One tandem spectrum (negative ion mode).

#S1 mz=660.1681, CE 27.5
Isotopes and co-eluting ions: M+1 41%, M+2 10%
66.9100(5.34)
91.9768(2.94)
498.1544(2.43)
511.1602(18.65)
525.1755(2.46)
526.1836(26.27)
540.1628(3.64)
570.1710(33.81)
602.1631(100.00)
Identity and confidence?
Tentative formulas, best first: C41H26NO8-, score 0.27. Retention 220 s.

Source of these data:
Sample origin: Mus musculus
Acquired on: Thermo Q Exactive Orbitrap
Material: blood plasma
Treatment: vehicle
Medium: linoleic acid-enriched diet
Sample metadata: sample source: Plasma
Dataset: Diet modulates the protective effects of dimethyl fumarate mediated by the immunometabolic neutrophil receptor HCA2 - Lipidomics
